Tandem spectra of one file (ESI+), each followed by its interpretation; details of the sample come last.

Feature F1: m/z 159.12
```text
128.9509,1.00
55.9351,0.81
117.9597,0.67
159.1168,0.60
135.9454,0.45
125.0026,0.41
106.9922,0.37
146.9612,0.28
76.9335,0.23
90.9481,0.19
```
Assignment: No formula scored well. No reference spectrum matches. Retention 4.5 min.

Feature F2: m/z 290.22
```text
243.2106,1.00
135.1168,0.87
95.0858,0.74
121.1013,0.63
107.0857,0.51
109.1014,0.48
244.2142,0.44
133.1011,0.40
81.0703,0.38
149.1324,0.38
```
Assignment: Ion formula probably C19H29O2+. What was isolated is the M+1 isotope of that ion. Retention 4.2 min.

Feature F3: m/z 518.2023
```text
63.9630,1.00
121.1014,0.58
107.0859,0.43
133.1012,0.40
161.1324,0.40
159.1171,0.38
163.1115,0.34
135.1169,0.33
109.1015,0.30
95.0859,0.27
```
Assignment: Small ions: 161.1324 C12H17+, 159.1171 C12H15+, 109.1015 C8H13+, 107.0859 C8H11+, 95.0859 C7H11+. No formula scored well. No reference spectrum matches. Retention 4.0 min.

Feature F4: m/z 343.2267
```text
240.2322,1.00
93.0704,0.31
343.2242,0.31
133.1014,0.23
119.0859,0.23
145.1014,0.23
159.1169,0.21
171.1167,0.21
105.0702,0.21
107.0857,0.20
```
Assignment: Small ions: 171.1167 C13H15+, 159.1169 C12H15+, 145.1014 C11H13+, 119.0859 C9H11+, 107.0857 C8H11+, 105.0702 C8H9+, 93.0704 C7H9+. No formula scored well. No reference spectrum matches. Retention 4.9 min.

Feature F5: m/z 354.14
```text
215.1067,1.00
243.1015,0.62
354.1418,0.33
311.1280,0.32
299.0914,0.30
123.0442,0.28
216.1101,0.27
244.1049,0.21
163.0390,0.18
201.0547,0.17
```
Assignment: Reads as calcium adduct ion (CaC14H26N4O2S+). Retention 4.9 min.

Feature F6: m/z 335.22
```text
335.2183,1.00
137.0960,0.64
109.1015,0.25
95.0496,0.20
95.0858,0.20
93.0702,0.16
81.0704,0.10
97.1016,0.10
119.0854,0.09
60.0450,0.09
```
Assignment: Small ions: 137.0960 C9H13O+, 119.0854 C9H11+, 109.1015 C8H13+, 97.1016 C7H13+, 95.0858 C7H11+, 95.0496 C6H7O+, 93.0702 C7H9+, 81.0704 C6H9+, 60.0450 C2H6NO+. No formula scored well. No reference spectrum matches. Retention 4.5 min.

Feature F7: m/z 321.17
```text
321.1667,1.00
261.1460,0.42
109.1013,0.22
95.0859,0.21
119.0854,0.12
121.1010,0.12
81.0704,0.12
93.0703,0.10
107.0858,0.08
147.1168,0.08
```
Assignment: Small ions: 119.0854 C9H11+, 109.1013 C8H13+, 107.0858 C8H11+, 95.0859 C7H11+, 93.0703 C7H9+, 81.0704 C6H9+. No formula scored well. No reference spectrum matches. Retention 4.4 min.

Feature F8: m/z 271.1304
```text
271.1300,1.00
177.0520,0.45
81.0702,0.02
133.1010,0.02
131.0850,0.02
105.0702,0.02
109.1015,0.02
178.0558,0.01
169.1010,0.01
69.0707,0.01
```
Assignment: No formula scored well. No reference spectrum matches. Retention 4.0 min.

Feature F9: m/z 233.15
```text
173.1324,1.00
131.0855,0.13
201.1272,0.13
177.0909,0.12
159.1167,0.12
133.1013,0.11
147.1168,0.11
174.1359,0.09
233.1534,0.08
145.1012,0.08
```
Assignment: No formula scored well. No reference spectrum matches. Retention 4.5 min.

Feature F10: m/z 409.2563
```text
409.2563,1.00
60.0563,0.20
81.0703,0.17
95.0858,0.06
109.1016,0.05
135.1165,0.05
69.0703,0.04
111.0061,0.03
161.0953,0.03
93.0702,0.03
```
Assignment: Small ions: 109.1016 C8H13+, 95.0858 C7H11+, 93.0702 C7H9+, 81.0703 C6H9+, 69.0703 C5H9+. No formula scored well. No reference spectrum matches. Retention 4.2 min.

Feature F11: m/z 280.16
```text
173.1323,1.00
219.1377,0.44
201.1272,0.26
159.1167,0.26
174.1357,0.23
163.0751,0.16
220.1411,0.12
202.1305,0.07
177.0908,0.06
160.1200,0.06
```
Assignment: No formula scored well. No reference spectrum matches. Retention 4.5 min.

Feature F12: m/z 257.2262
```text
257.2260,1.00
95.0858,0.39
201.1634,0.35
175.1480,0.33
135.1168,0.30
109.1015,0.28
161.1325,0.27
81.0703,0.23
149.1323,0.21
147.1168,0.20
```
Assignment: Small ions: 161.1325 C12H17+, 149.1323 C11H17+, 109.1015 C8H13+, 95.0858 C7H11+, 81.0703 C6H9+. No formula scored well. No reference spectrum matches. Retention 4.9 min.

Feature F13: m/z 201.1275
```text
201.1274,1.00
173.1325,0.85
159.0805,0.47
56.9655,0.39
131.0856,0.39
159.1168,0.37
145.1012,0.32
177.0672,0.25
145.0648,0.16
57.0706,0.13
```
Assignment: Small ions: 173.1325 C13H17+, 159.1168 C12H15+, 145.1012 C11H13+, 131.0856 C10H11+, 57.0706 C4H9+. No formula scored well. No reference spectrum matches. Retention 4.5 min.

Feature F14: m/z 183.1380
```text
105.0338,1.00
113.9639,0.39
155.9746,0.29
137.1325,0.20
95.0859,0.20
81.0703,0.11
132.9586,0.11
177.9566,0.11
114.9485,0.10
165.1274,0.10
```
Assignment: Small ions: 165.1274 C11H17O+, 137.1325 C10H17+, 95.0859 C7H11+, 81.0703 C6H9+. No formula scored well. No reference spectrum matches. Retention 4.6 min.

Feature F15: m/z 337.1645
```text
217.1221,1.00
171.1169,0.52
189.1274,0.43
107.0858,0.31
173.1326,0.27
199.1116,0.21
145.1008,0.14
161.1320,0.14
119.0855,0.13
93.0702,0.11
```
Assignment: Small ions: 173.1326 C13H17+, 171.1169 C13H15+, 119.0855 C9H11+, 107.0858 C8H11+, 93.0702 C7H9+. No formula scored well. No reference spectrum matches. Retention 4.0 min.

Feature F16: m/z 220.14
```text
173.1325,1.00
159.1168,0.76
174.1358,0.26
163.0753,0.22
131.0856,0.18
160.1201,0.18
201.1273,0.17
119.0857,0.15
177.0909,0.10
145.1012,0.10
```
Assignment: No formula scored well. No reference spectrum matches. Retention 4.5 min.

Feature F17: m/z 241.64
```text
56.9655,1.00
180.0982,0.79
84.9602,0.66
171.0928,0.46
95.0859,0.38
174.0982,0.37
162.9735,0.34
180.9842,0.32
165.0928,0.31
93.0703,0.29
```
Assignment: No formula scored well. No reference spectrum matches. Retention 4.2 min.

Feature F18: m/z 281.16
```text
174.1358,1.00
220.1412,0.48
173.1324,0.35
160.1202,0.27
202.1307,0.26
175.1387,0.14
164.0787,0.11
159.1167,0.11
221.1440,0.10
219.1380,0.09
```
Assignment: No formula scored well. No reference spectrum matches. Retention 4.5 min.

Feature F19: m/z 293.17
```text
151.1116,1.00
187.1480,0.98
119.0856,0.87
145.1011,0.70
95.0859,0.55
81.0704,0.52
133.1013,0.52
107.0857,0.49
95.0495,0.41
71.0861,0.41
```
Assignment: Small ions: 151.1116 C10H15O+, 145.1011 C11H13+, 119.0856 C9H11+, 107.0857 C8H11+, 95.0859 C7H11+, 95.0495 C6H7O+, 81.0704 C6H9+, 71.0861 C5H11+. No formula scored well. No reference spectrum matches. Retention 4.5 min.

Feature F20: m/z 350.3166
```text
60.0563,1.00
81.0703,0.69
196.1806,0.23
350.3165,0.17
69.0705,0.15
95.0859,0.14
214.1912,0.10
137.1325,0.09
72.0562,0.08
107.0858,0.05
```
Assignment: Small ions: 137.1325 C10H17+, 95.0859 C7H11+, 81.0703 C6H9+, 72.0562 C2H6N3+, 69.0705 C5H9+. No formula scored well. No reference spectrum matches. Retention 4.3 min.

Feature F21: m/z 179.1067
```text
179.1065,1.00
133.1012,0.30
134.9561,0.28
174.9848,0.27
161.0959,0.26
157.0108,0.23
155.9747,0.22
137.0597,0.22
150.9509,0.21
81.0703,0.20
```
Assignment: Small ions: 81.0703 C6H9+. No formula scored well. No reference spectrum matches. Retention 4.8 min.

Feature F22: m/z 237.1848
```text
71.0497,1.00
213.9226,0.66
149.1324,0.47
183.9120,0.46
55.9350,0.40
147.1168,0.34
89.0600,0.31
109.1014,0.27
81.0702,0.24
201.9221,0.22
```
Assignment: Small ions: 149.1324 C11H17+, 109.1014 C8H13+, 89.0600 C4H9O2+, 81.0702 C6H9+, 71.0497 C4H7O+. Commonly read as 89.0600 (polyethylene glycol unit), though other structures fit. No formula scored well. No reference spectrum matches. Retention 4.6 min.

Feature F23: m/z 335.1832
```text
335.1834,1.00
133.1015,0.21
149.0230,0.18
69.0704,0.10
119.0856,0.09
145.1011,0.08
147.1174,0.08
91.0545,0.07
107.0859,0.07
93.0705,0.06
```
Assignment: Small ions: 145.1011 C11H13+, 119.0856 C9H11+, 107.0859 C8H11+, 93.0705 C7H9+, 91.0545 C7H7+, 69.0704 C5H9+. Commonly read as 91.0545 (benzyl or tropylium), though other structures fit. No formula scored well. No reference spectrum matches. Retention 4.2 min.

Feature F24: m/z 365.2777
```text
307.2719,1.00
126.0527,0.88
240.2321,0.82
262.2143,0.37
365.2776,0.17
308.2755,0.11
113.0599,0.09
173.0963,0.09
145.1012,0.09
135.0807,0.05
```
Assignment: Small ions: 145.1012 C11H13+, 135.0807 C9H11O+, 113.0599 C6H9O2+. No formula scored well. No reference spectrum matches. Retention 4.3 min.

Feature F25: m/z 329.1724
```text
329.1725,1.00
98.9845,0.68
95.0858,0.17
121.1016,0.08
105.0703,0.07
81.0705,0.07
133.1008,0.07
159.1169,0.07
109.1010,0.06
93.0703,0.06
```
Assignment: Small ions: 159.1169 C12H15+, 109.1010 C8H13+, 105.0703 C8H9+, 95.0858 C7H11+, 93.0703 C7H9+, 81.0705 C6H9+. No formula scored well. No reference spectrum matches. Retention 4.5 min.

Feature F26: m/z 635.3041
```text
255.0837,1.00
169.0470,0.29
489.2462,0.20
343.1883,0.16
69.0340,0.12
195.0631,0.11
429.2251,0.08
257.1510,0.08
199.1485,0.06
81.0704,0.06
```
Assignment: Small ions: 81.0704 C6H9+, 69.0340 C4H5O+. No formula scored well. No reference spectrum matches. Retention 4.9 min.

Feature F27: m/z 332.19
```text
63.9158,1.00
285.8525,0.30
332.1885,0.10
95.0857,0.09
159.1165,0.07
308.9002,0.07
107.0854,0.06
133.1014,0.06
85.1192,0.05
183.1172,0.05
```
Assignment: Small ions: 107.0854 C8H11+, 95.0857 C7H11+. No formula scored well. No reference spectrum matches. Retention 4.0 min.

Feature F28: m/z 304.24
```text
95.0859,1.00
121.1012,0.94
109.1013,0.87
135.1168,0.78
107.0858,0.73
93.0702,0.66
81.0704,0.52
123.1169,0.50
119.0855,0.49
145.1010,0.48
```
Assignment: Small ions: 145.1010 C11H13+, 123.1169 C9H15+, 119.0855 C9H11+, 109.1013 C8H13+, 107.0858 C8H11+, 95.0859 C7H11+, 93.0702 C7H9+, 81.0704 C6H9+. No formula scored well. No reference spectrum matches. Retention 4.2 min.

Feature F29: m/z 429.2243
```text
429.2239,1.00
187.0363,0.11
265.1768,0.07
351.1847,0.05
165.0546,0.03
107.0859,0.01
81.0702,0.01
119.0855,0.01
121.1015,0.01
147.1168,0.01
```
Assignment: Small ions: 119.0855 C9H11+, 107.0859 C8H11+, 81.0702 C6H9+. No formula scored well. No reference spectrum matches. Retention 4.6 min.

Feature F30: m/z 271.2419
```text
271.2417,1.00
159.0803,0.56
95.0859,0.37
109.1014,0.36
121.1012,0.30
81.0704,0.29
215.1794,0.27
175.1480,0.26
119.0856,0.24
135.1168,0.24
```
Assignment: Small ions: 119.0856 C9H11+, 109.1014 C8H13+, 95.0859 C7H11+, 81.0704 C6H9+. No formula scored well. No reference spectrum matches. Retention 4.3 min.

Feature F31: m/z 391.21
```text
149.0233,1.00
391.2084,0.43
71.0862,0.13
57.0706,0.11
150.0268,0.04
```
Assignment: Small ions: 71.0862 C5H11+. No formula scored well. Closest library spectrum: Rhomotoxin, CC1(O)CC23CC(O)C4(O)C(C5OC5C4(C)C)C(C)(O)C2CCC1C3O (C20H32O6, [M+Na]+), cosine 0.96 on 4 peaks; too weak to name it. Retention 4.8 min.

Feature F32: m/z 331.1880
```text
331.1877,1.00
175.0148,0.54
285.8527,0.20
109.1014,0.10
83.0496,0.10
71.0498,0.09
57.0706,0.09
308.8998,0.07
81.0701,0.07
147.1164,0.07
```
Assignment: Small ions: 109.1014 C8H13+, 83.0496 C5H7O+, 81.0701 C6H9+, 71.0498 C4H7O+. No formula scored well. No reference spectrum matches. Retention 4.8 min.

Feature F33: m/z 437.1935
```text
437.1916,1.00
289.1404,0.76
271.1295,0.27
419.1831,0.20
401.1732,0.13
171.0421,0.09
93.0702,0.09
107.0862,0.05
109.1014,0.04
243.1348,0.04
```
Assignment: Small ions: 109.1014 C8H13+, 107.0862 C8H11+, 93.0702 C7H9+. No formula scored well. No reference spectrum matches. Retention 4.7 min.

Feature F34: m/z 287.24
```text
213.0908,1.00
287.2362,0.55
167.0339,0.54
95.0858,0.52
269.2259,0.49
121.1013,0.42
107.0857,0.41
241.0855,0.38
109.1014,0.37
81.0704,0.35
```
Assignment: Small ions: 81.0704 C6H9+. No formula scored well. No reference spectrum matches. Retention 4.3 min.

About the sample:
Source: Euphorbiaceae
Mass spectrometer: Q-Exactive Plus
Preparation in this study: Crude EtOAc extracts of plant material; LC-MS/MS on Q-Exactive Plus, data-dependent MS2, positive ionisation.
Method: Q-Exactive Plus, ddMS2, positive mode
Material: plant crude extract
Setting: New Caledonia
Extract: ethyl acetate
Title: New Caledonian Euphorbiaceae part2
